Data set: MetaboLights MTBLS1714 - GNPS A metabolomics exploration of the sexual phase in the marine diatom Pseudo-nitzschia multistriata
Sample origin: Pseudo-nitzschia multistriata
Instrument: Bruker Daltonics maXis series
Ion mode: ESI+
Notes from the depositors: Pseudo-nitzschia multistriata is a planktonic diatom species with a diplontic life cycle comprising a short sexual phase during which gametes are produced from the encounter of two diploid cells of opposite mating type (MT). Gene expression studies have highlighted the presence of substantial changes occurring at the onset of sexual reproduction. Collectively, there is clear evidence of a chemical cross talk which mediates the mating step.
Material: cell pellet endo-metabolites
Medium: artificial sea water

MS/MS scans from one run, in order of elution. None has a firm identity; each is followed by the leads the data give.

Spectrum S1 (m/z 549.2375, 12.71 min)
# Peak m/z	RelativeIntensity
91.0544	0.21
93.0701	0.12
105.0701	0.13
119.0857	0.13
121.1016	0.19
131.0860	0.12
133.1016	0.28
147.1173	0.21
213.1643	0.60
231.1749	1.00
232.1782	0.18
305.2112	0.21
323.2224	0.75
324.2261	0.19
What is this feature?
A weak lead: SQMG 16:4, C25H40O11S, [M+H]+.
Assigned peaks: 91.0544 = C7H7+ | 93.0701 = C7H9+ | 105.0701 = C8H9+ | 119.0857 = C9H11+ | 121.1016 = C9H13+ | 131.0860 = C10H11+ | 133.1016 = C10H13+ | 147.1173 = C11H15+ | 213.1643 = C16H21+ | 231.1749 = C16H23O+ | 305.2112 = C19H29O3+ | 323.2224 = C19H31O4+

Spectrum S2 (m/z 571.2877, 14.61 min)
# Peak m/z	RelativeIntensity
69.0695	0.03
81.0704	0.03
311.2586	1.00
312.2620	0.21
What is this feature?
Ion formula probably C25H48O12P+. Class: Glycerophospholipids.
Assigned peaks: 311.2586 = C19H35O3+

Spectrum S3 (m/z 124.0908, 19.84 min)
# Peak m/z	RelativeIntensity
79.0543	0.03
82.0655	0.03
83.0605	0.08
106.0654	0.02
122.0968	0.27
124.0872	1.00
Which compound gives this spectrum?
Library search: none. Formula: undetermined.

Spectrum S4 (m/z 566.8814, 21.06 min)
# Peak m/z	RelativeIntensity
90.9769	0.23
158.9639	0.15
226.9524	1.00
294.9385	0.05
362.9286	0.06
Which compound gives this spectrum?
Likely inorganic or metal-containing ion.

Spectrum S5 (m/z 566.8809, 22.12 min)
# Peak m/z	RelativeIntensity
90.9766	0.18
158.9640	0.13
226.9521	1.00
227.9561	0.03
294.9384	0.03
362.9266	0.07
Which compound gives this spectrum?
Likely inorganic or metal-containing ion.

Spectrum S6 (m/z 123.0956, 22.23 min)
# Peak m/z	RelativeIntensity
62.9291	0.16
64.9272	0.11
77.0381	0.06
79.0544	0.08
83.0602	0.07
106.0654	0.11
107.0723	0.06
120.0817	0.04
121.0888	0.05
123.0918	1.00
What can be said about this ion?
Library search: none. Formula: undetermined.

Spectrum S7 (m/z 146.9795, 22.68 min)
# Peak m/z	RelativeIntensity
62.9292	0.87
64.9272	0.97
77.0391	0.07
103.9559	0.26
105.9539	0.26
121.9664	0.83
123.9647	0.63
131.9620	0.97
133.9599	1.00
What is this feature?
Likely inorganic or metal-containing ion.

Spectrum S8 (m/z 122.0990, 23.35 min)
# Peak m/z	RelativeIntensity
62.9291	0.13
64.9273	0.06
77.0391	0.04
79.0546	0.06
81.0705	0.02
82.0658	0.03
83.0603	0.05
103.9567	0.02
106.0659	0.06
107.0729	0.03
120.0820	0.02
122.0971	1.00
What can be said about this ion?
Likely formula C8H11N ([M+H]+, ion C8H12N+).

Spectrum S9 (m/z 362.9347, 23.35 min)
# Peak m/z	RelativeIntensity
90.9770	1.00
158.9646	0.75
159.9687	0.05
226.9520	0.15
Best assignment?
Reads as salt cluster ion (C2H9O10SNa6+).

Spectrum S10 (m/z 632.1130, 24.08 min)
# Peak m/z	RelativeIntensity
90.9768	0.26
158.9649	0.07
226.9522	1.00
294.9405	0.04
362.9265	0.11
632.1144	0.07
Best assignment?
Likely inorganic or metal-containing ion.

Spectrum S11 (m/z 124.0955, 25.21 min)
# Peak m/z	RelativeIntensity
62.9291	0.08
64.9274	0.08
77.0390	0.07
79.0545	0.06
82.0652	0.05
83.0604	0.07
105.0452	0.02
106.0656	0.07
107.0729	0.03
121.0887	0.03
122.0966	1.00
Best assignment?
Ion formula probably C7H11N2+. The selected precursor is its M+1 isotope peak.

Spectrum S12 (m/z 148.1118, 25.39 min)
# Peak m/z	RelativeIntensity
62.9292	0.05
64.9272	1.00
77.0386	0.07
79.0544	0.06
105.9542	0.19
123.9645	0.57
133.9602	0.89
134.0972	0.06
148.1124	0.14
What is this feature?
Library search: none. Formula: undetermined. Low-mass fragments fit 134.0972 C9H12N+, 79.0544 C6H7+, 77.0386 C6H5+.

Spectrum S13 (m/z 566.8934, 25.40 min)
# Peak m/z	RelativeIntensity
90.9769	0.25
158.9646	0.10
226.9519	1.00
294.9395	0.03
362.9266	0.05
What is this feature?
Likely inorganic or metal-containing ion.

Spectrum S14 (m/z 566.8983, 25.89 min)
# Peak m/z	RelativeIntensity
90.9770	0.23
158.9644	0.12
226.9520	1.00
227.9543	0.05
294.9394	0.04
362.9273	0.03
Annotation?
Likely inorganic or metal-containing ion.

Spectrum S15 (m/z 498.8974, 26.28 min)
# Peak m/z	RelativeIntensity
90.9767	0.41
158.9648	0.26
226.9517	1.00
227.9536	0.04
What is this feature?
Reads as salt cluster ion (C7H3O10F6Na6+).

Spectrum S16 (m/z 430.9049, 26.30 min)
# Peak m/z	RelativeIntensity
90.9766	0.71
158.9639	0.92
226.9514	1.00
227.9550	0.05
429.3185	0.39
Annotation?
Likely inorganic or metal-containing ion.

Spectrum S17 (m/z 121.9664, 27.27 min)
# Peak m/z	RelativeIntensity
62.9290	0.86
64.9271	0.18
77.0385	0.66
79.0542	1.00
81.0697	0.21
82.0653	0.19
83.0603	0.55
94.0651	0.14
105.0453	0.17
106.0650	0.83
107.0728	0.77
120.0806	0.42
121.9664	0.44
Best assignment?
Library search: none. Formula: undetermined.
